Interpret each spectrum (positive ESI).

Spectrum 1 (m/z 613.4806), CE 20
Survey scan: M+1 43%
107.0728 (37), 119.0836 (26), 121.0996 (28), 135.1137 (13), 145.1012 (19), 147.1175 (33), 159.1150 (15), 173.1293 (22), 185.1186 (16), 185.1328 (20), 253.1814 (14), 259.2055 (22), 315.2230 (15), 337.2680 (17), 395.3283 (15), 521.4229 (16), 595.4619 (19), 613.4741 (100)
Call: Low-mass fragments fit 147.1175 C11H15+, 145.1012 C11H13+. No formula scored well. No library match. tR 3.7 min.

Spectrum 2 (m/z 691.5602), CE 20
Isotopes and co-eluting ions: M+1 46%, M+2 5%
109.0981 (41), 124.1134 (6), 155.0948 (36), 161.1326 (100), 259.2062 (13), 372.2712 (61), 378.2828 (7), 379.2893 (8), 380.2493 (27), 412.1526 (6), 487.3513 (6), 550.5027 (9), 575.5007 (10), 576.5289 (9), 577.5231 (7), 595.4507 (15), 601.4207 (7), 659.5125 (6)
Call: Tentative composition C41H75N2O6+. Another ion of the same compound would help confirm this. tR 4.2 min.

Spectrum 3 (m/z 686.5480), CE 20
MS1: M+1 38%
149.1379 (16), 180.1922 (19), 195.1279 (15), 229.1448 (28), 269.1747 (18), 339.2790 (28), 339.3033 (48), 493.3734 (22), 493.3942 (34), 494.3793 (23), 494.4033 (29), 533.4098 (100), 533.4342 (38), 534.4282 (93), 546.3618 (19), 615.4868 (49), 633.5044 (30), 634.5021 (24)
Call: No formula scored well. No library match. tR 3.3 min.

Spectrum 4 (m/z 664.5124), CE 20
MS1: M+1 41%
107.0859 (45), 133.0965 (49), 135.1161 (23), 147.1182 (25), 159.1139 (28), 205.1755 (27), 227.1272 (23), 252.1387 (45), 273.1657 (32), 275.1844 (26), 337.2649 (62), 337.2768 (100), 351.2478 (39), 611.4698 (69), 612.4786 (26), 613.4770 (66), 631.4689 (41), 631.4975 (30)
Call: Tentative composition C39H70NO7+. tR 3.3 min.

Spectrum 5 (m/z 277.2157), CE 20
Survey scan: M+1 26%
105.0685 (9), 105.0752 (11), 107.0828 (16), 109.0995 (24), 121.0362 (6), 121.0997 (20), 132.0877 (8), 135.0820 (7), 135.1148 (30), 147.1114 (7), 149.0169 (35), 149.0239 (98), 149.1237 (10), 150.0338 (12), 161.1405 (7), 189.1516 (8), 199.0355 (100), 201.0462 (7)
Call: Tentative composition C18H29O2+. This spectrum alone may not be enough to confirm it. Some main peaks are unassigned, so the spectrum may be mixed. tR 4.4 min.

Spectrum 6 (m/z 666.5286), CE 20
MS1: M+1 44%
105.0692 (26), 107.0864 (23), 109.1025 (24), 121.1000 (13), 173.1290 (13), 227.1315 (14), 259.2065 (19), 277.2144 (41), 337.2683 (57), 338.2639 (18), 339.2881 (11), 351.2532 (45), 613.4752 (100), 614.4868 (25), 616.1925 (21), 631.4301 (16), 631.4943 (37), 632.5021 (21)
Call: Losses from the precursor: H2O + NH3 to 631.4943. Tentative composition C39H72NO7+. A better scan would help confirm this. tR 3.4 min.

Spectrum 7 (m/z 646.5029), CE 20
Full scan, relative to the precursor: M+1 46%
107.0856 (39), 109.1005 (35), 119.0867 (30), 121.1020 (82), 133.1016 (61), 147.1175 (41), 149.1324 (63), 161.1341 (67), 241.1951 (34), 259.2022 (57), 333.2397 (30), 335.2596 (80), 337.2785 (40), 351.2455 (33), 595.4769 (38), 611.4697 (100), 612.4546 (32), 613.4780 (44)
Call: Losses from the precursor: H2O + NH3 to 611.4697. Tentative composition C39H68NO6+. tR 3.7 min.

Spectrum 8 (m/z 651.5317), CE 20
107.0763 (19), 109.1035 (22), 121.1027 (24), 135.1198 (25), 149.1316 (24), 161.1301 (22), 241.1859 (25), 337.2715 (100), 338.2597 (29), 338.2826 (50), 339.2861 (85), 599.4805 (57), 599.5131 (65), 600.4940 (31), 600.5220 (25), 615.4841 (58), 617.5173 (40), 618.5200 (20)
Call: No formula scored well. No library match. tR 3.9 min.

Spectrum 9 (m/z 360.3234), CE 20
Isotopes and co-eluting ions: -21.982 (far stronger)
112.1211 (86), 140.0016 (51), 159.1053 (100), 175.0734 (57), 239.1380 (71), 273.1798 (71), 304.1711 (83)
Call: Tentative composition C22H43NNaO+. Another ion of the same compound would help confirm this. Some main peaks are unassigned, so the spectrum may be mixed. tR 3.4 min.

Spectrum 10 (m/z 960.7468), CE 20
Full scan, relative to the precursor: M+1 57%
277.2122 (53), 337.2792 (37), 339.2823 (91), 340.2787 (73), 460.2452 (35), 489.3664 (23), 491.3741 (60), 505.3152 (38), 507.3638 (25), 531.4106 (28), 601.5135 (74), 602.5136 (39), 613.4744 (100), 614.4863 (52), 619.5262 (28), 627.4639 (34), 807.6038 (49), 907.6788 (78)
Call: No formula scored well. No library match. tR 4.2 min.

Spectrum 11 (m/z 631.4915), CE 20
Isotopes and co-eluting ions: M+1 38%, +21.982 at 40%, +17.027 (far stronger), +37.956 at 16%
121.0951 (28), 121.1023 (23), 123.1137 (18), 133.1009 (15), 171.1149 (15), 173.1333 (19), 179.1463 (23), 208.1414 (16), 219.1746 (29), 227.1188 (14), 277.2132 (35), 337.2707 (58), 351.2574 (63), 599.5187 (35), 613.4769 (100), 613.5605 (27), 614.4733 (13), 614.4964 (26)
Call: Composition C39H67O6+; not identified further. Another ion of the same compound would help confirm this. tR 4.0 min.

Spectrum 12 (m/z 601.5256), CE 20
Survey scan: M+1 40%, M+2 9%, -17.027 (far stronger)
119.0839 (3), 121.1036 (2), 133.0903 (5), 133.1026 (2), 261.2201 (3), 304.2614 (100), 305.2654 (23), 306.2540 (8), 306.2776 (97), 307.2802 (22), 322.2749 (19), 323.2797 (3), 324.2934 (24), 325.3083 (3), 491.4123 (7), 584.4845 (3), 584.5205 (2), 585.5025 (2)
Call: Tentative composition C38H69N2O3+. Another ion of the same compound would help confirm this. tR 4.5 min.

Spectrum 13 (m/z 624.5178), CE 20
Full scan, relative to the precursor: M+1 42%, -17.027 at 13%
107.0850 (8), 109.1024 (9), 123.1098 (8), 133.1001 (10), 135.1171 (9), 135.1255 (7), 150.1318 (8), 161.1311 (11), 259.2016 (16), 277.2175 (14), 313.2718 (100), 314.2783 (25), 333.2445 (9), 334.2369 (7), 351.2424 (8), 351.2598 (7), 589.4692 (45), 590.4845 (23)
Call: Fragment formulas: 334.2369 C20H32NO3+, 313.2718 C19H37O3+, 277.2175 C18H29O2+, 107.0850 C8H11+. Tentative composition C37H70NO6+. tR 4.1 min.

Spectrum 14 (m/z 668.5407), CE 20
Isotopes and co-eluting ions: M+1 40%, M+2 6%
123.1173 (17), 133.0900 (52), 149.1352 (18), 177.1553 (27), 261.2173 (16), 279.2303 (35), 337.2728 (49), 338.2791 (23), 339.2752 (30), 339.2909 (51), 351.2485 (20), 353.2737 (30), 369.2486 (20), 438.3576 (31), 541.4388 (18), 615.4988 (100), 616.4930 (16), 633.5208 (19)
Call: No formula scored well. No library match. tR 3.5 min.

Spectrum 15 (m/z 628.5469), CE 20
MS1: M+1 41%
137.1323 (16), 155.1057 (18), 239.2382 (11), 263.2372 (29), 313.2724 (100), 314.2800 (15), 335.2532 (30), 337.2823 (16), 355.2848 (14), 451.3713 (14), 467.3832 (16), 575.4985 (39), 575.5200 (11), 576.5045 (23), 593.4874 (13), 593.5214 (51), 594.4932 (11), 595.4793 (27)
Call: Assigned ions: 313.2724 C19H37O3+, 263.2372 C18H31O+, 155.1057 C9H15O2+. Tentative composition C37H74NO6+. tR 4.6 min.

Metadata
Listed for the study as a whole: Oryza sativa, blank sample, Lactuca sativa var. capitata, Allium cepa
Instrument: Waters Xevo G2 Q-Tof
This injection: organism: Glycine max; tissue: seed
Title: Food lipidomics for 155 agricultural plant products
